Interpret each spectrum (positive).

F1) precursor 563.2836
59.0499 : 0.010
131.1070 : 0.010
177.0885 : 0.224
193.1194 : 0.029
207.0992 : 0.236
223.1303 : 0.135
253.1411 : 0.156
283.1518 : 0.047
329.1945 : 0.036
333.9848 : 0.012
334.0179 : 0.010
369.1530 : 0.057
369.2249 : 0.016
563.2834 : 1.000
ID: Ion formula probably C30H43O10+. This scan alone may not settle the call. Observed at 5.9 min.

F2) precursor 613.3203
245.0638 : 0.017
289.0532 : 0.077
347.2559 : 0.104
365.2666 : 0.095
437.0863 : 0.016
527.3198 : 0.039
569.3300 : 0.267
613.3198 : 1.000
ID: Ion C29H50NaO12+, likely [M+Na]+ of C29H50O12; structure open. Observed at 5.9 min.

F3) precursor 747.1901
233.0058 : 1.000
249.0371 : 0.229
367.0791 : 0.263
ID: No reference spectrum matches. Tentative formulas, best first: C31H40O19P+ 0.55; C36H36NaO16+ 0.31. The first would be C31H39O19P as [M+H]+. Under C31H40O19P+: fragment formulas: 367.0791 C13H20O10P+, 249.0371 C5H14O9P+, 233.0058 C4H10O9P+. Observed at 6.1 min.

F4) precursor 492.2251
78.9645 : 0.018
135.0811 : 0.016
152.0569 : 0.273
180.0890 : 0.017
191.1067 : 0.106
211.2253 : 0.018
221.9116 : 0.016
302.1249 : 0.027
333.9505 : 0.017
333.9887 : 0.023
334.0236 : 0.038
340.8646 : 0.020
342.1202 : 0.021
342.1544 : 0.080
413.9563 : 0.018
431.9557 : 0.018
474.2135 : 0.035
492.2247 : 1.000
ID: Peaks explained: 474.2135 C26H28N5O4+, 342.1202 C16H16N5O4+, 302.1249 C14H16N5O3+, 191.1067 C12H15O2+, 180.0890 C7H10N5O+, 152.0569 C5H6N5O+. Ion C26H30N5O5+, likely [M+H]+ of C26H29N5O5; structure open. Class: Imidazopyrimidines. Observed at 6.1 min.

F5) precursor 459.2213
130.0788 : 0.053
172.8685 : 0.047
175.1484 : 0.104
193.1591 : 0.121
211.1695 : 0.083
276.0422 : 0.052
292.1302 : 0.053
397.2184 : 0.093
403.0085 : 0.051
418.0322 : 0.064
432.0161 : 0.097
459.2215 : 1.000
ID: Ion formula probably C22H35O10+. This scan alone may not settle the call. Observed at 6.2 min.
Structure candidates for C22H34O10 [M+H]+, most likely first: CC1=CC(=O)CC(C)(C)C1CCC(C)OC1OC(COC(=O)CC(=O)O)C(O)C(O)C1O (0.42); none of these (0.58)

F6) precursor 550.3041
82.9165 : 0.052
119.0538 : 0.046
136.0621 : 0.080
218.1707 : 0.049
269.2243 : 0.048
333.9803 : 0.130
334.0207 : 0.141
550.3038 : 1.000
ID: Ion formula probably C29H44NO9+. This ion alone may not settle the call. Observed at 6.3 min.

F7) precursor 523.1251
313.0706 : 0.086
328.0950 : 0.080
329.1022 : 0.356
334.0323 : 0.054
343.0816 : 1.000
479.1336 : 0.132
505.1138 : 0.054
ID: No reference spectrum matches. Tentative formulas, best first: C27H23O11+ 0.75. Under C27H23O11+: peaks explained: 343.0816 C18H15O7+, 329.1022 C18H17O6+. Observed at 6.4 min.

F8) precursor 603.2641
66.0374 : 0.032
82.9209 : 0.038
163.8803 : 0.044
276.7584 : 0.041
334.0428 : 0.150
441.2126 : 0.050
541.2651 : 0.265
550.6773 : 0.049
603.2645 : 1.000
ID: The ion is C28H43O14+. This scan alone may not settle the call. Observed at 6.5 min.

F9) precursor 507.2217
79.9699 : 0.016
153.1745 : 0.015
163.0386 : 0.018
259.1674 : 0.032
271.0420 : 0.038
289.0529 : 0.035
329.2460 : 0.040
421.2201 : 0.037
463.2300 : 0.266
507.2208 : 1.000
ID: Peaks explained: 463.2300 C23H36NaO8+, 421.2201 C21H34NaO7+, 329.2460 C20H34NaO2+, 271.0420 C9H12NaO8+. Ion C24H36NaO10+, likely [M+Na]+ of C24H36O10; structure open. Class: Prenol lipids. Observed at 6.5 min.

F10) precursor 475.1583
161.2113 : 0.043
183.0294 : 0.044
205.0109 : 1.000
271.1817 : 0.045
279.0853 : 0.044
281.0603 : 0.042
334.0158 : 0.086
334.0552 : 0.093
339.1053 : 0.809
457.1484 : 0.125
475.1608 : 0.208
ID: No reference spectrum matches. Tentative formulas, best first: C23H24N4NaO6+ 0.11. Precursor loses H2O to 457.1484. Observed at 7.0 min.

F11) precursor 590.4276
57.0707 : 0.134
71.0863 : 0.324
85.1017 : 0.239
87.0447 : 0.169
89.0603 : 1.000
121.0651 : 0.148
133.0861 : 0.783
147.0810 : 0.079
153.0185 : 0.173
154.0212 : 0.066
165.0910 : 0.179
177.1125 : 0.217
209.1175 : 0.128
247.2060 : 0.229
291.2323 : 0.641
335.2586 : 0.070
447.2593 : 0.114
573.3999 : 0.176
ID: [M+NH4]+ of C31H56O9; a weak lead is CCCCCCCCCc1ccc(OCCOCCOCCOCCOCCOCCOCCOCCO)cc1 or something close to it. Class: Phenol ethers. Observed at 7.0 min.
Structure candidates for C31H56O9 [M+NH4]+, most likely first: CCCCCCCCCc1ccc(OCCOCCOCCOCCOCCOCCOCCOCCO)cc1 (0.30); CCCCCCC(C)(C)c1ccc(OCCOCCOCCOCCOCCOCCOCCOCCO)cc1 (0.20); none of these (0.50)

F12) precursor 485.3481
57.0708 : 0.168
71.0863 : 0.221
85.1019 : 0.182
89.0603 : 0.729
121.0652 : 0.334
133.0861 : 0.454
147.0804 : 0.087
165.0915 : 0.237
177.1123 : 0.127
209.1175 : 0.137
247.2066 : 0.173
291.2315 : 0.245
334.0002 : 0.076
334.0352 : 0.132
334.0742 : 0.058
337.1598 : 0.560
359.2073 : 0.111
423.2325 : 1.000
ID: Ion formula probably C27H49O7+. This scan alone may not settle the call. Observed at 7.3 min.

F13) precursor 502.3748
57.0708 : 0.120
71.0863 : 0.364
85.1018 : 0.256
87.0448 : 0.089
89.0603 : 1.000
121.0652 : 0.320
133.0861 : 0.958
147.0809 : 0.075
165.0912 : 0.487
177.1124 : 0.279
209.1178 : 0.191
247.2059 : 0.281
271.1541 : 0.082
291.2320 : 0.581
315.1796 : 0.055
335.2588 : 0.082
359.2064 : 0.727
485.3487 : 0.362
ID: Fragments: 485.3487 C27H49O7+, 359.2064 C18H31O7+, 247.2059 C17H27O+, 165.0912 C10H13O2+, 121.0652 C8H9O+, 71.0863 C5H11+. [M+NH4]+ of C27H48O7; a weak lead is CCCCCCCCCc1ccc(OCCOCCOCCOCCOCCOCCO)cc1 or something close to it. Class: Benzene and substituted derivatives. Observed at 7.3 min.
Structure candidates for C27H48O7 [M+NH4]+, most likely first: CCCCCCC(C)(C)c1ccc(OCCOCCOCCOCCOCCOCCO)cc1 (0.21); CCCCCCCCCc1ccc(OCCOCCOCCOCCOCCOCCO)cc1 (0.14); none of these (0.65)

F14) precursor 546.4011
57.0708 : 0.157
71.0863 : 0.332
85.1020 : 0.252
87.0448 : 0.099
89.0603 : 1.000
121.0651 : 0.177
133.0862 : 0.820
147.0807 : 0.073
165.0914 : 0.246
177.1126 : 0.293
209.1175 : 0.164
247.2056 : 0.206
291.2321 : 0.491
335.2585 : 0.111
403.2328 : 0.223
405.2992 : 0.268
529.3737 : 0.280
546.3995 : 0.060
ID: Assigned ions: 291.2321 C19H31O2+, 71.0863 C5H11+. [M+NH4]+ of C29H52O8; a weak lead is CCCCCCCCCc1ccc(OCCOCCOCCOCCOCCOCCOCCO)cc1 or something close to it. Class: Benzene and substituted derivatives. Observed at 7.3 min.
Structure candidates for C29H52O8 [M+NH4]+, most likely first: CCCCCCCCCc1ccc(OCCOCCOCCOCCOCCOCCOCCO)cc1 (0.22); CCCCCCC(C)(C)c1ccc(OCCOCCOCCOCCOCCOCCOCCO)cc1 (0.18); none of these (0.60)

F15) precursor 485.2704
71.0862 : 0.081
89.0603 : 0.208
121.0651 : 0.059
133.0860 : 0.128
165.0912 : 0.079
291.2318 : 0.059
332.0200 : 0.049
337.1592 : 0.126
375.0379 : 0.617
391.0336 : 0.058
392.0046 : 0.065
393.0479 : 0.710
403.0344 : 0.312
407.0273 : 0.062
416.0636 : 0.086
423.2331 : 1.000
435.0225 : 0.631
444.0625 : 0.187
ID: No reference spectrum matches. Formula: undetermined. By mass alone: 121.0651 C8H9O+, 89.0603 C4H9O2+, 71.0862 C5H11+. Often a marker: 89.0603 (polyethylene glycol unit); isomers are possible. Observed at 7.3 min.

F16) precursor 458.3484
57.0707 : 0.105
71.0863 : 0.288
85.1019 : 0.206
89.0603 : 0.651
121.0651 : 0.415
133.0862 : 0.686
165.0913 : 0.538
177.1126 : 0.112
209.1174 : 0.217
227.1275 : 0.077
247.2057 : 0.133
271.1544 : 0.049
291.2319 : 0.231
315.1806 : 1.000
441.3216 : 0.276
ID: Peaks explained: 441.3216 C25H45O6+, 315.1806 C16H27O6+, 209.1174 C12H17O3+, 165.0913 C10H13O2+, 121.0651 C8H9O+, 71.0863 C5H11+. [M+NH4]+ of C25H44O6; a weak lead is CCCCCCCCCc1ccc(OCCOCCOCCOCCOCCO)cc1 or something close to it. Observed at 7.3 min.
Structure candidates for C25H44O6 [M+NH4]+, most likely first: CCCCCCC(C)(C)c1ccc(OCCOCCOCCOCCOCCO)cc1 (0.28); CCCCCCCCCc1ccc(OCCOCCOCCOCCOCCO)cc1 (0.14); none of these (0.58)

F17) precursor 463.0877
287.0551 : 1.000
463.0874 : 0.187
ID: Ion formula probably C21H19O12+. Observed at 7.4 min.
Structure candidates, most likely first: Scutellarein-7-glucuronide, O=C(O)C1OC(Oc2cc3oc(-c4ccc(O)cc4)cc(=O)c3c(O)c2O)C(O)C(O)C1O as [M+H]+ (0.16); O=C(O)C1OC(Oc2cc3c(O)cc(O)cc3[o+]c2-c2ccc(O)c(O)c2)C(O)C(O)C1O as [M]+ (0.07); O=C(O)C1OC(Oc2c(-c3ccc(O)c(O)c3)oc3cccc(O)c3c2=O)C(O)C(O)C1O as [M+H]+ (0.05); O=C(O)C1OC(Oc2cc(O)c3c(=O)cc(-c4cccc(O)c4O)oc3c2)C(O)C(O)C1O as [M+H]+ (0.05); none of these (0.67)

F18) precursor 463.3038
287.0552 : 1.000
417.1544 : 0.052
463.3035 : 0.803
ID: The ion is C25H44NaO6+. This ion alone may not settle the call. Much of the strong signal is not assigned to this ion. Observed at 7.4 min.

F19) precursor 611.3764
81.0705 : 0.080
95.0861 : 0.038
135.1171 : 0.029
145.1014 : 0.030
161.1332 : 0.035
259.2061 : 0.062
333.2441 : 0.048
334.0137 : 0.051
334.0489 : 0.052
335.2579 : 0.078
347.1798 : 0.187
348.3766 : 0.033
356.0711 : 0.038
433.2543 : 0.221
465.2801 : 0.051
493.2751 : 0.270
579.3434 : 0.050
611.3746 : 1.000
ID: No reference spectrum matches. Formula: undetermined. By mass alone: 161.1332 C12H17+, 95.0861 C7H11+, 81.0705 C6H9+. Observed at 7.4 min.

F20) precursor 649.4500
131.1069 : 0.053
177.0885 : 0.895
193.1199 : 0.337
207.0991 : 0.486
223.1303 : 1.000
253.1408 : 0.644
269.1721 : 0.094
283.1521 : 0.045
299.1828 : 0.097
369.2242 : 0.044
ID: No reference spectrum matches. Tentative formulas, best first: C32H66NaO11+ 0.20. By mass alone: 131.1069 C7H15O2+. Observed at 7.5 min.

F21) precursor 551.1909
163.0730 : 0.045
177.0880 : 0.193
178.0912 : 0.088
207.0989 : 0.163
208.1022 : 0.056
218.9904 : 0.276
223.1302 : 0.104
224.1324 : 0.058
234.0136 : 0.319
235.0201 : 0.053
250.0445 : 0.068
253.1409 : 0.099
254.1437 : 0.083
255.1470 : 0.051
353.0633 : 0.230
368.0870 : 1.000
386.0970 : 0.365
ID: Assigned ions: 353.0633 C17H14NaO7+, 223.1302 C11H20NaO3+, 207.0989 C10H16NaO3+, 177.0880 C9H14NaO2+. Ion C28H32NaO10+, likely [M+Na]+ of C28H32O10; structure open. Observed at 7.5 min.

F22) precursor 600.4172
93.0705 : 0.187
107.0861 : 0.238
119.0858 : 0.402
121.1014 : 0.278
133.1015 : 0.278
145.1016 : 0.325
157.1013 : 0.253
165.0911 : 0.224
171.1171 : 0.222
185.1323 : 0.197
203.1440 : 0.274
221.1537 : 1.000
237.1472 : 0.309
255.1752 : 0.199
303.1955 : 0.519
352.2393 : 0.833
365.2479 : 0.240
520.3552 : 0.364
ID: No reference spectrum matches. Formula: undetermined. By mass alone: 145.1016 C11H13+, 121.1014 C9H13+, 119.0858 C9H11+. Observed at 7.5 min.

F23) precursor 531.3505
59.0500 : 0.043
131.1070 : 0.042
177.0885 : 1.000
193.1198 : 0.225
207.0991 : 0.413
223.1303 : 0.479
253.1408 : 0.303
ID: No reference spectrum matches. Tentative formulas, best first: C26H52NaO9+ 0.30. Observed at 7.5 min.

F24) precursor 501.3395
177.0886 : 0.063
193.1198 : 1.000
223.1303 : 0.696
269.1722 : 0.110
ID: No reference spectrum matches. Tentative formulas, best first: C25H50NaO8+ 0.25. Observed at 7.5 min.

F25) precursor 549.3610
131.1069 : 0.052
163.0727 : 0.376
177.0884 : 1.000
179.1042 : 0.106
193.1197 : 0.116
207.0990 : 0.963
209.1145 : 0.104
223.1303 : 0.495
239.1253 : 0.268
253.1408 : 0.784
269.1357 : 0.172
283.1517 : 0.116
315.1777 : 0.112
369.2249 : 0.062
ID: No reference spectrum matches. Tentative formulas, best first: C26H54NaO10+ 0.15. By mass alone: 131.1069 C7H15O2+. Observed at 7.5 min.

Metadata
Sample origin: Mentha x piperita
Instrument: Orbitrap Fusion
Study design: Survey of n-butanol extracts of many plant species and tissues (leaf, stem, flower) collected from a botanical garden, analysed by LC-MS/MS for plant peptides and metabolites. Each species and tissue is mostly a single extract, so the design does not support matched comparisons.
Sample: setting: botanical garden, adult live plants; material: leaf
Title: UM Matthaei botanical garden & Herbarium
Keywords: Plant peptides
